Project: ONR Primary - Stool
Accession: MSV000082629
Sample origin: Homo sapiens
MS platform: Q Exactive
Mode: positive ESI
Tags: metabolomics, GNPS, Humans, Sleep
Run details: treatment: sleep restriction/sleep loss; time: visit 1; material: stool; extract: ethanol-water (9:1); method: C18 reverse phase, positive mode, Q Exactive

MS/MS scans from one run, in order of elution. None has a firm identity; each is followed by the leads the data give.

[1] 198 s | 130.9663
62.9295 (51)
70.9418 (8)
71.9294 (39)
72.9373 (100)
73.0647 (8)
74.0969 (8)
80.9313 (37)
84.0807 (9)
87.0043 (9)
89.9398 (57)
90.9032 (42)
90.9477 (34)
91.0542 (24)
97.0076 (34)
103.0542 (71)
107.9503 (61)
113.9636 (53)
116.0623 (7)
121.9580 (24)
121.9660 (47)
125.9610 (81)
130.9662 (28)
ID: Likely inorganic or metal-containing ion. (p = 0.80)

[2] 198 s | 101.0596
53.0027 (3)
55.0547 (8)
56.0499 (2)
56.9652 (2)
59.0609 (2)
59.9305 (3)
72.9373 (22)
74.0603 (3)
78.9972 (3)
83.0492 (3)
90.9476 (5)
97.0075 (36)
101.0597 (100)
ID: Composition C5H9O2+; not identified further. A better scan would help confirm this.

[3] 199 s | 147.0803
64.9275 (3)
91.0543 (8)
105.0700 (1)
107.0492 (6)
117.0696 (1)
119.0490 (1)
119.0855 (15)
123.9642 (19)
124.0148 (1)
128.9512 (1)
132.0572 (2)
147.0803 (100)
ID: Tentative composition C10H11O+. (p = 0.89).
Fragment ions: 91.0543 = C7H7+ (C3H4O lost); 105.0700 = C8H9+ (C2H2O lost); 107.0492 = C7H7O+ (C3H4 lost); 117.0696 = C9H9+ (CH2O lost); 119.0490 = C8H7O+ (C2H4 lost); 119.0855 = C9H11+ (CO lost); 132.0572 = C9H8O+•; 147.0803 = precursor

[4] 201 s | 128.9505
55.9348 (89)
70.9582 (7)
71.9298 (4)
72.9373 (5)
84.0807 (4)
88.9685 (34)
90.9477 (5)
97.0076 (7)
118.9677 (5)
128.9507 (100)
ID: Likely inorganic or metal-containing ion. (p = 0.80)

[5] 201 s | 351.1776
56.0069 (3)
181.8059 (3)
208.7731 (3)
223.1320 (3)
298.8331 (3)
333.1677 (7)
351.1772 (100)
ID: Tentative composition C17H28NaO6+.

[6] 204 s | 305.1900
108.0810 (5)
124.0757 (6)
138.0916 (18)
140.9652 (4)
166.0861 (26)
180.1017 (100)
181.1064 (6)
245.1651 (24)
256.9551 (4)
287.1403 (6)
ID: Unknown.

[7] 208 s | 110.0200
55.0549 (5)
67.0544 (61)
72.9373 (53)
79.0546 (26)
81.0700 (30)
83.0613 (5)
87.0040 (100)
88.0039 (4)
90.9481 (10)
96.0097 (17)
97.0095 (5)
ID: Not annotated.

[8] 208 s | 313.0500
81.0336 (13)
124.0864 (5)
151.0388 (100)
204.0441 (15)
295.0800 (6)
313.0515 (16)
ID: C12H14ClN4O2S+; most likely C12H13ClN4O2S as [M+H]+. No structure assigned. A better scan would help confirm this. (p = 0.75).
Candidates for C12H13ClN4O2S [M+H]+, with the chance of each: 0.38 Cc1cc(C)nc(NS(=O)(=O)c2ccc(N)c(Cl)c2)n1; 0.12 Cc1cc(C)nc(NS(=O)(=O)c2ccc(N)cc2Cl)n1; 0.03 Cc1cc(C)nc(NS(=O)(=O)c2ccc(NCl)cc2)n1; 0.47 other
Fragment ions: 81.0336 = C5H5O+; 124.0864 = C6H10N3+ (C6H4ClNO2S lost); 204.0441 = C11H9ClN2+•; 313.0515 = precursor

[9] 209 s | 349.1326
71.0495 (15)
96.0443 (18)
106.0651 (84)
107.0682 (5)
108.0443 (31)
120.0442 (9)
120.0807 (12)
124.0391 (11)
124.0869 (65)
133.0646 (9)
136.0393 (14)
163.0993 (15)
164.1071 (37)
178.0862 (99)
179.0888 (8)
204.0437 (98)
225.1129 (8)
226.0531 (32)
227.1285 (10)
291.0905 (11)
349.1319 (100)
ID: Tentatively Cc1cc(C)nc(NS(=O)(=O)c2ccc(NC(=O)C(C)C)cc2)n1 or a related isomer (C16H20N4O3S, [M+H]+). Class: Benzene and substituted derivatives. (p = 0.51).
Fragment ions: 71.0495 = C4H7O+; 96.0443 = C5H6NO+; 106.0651 = C7H8N+; 108.0443 = C6H6NO+; 120.0442 = C7H6NO+; 120.0807 = C8H10N+; 124.0391 = C6H6NO2+; 124.0869 = C6H10N3+; 133.0646 = C9H9O+; 136.0393 = C7H6NO2+; 163.0993 = C10H13NO+•; 164.1071 = C10H14NO+ (C6H7N3O2S lost); 178.0862 = C10H12NO2+ (C6H9N3OS lost); 225.1129 = C13H13N4+ (C3H8O3S lost); 226.0531 = C10H12NO3S+ (C6H9N3 lost); 227.1285 = C13H15N4+ (C3H6O3S lost); 291.0905 = C13H15N4O2S+ (C3H6O lost); 349.1319 = precursor

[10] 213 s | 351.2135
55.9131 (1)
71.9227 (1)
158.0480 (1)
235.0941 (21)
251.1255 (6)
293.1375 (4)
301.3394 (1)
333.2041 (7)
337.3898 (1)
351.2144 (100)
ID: C18H32NaO5+; most likely C18H32O5 as [M+Na]+. No structure assigned. (p = 0.72).
Fragment ions: 235.0941 = C11H16NaO4+ (C7H16O lost); 251.1255 = C12H20NaO4+ (C6H12O lost); 333.2041 = C18H30NaO4+ (H2O lost); 351.2144 = precursor

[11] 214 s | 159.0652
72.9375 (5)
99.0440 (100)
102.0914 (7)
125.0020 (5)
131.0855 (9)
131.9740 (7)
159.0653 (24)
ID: Tentative composition C7H11O4+. (p = 0.72).
Candidates for C7H10O4 [M+H]+, with the chance of each: 0.07 2-acetyloxyprop-2-enyl acetate, C=C(COC(C)=O)OC(C)=O; 0.06 [(E)-3-acetyloxyprop-2-enyl] acetate, CC(=O)OC=CCOC(C)=O; 0.87 other
Fragment ions: 99.0440 = C5H7O2+ (C2H4O2 lost); 159.0653 = precursor

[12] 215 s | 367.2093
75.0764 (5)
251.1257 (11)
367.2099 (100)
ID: Tentative composition C18H32NaO6+. A better scan would help confirm this. (p = 0.85).
Fragment ions: 251.1257 = C12H20NaO4+ (C6H12O2 lost); 367.2099 = precursor

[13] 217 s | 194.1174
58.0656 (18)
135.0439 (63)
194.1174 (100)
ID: C11H16NO2+; most likely C11H16NO2 as [M]+. No structure assigned. (p = 0.88).
Candidates for C11H16NO2 [M]+, with the chance of each: 0.54 (4-carboxyphenyl)methyl-trimethylazanium, C[N+](C)(C)Cc1ccc(C(=O)O)cc1; 0.06 (3-carboxyphenyl)methyl-trimethylazanium, C[N+](C)(C)Cc1cccc(C(=O)O)c1; 0.40 other
Fragment ions: 58.0656 = C3H8N+ (C8H8O2 lost); 135.0439 = C8H7O2+ (C3H9N lost); 194.1174 = precursor

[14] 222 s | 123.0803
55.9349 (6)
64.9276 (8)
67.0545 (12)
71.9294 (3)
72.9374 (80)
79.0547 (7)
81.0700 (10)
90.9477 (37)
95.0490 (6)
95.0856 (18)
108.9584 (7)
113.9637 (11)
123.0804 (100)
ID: C8H11O+; most likely C8H10O as [M+H]+. No structure assigned.

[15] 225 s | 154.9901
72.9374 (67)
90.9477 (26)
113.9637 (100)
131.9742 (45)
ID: Likely inorganic or metal-containing ion. (p = 0.80)
